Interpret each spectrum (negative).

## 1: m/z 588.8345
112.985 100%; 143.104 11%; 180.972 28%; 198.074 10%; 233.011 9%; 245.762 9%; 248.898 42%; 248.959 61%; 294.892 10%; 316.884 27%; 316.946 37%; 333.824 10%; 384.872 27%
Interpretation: Reads as inorganic or metal-containing ion. The spectrum may be mixed. Eluted at 5.7 min. Energy setting: 35.

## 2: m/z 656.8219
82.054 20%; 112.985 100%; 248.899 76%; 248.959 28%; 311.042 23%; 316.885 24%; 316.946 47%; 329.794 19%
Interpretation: Reads as inorganic or metal-containing ion. The spectrum may be mixed. Eluted at 5.7 min. Energy setting: 35.

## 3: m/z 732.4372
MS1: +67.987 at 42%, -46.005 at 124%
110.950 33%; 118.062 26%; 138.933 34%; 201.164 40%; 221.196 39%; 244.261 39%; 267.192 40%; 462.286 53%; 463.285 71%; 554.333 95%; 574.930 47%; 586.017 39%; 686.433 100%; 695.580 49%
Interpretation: Mass differences fit CH2O2 to 686.433. Eluted at 5.7 min. Energy setting: 35.

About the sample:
Organism or sample type: Homo sapiens
Mass spectrometer: Obitrap ID-X Tribrid
Method: HILIC, negative ESI, metabolomics
Time: 2-10 days (fresh, pre-placement)
Clinical group: deceased body donor
Material: tibial bone
Decomposition stage: Fresh
Data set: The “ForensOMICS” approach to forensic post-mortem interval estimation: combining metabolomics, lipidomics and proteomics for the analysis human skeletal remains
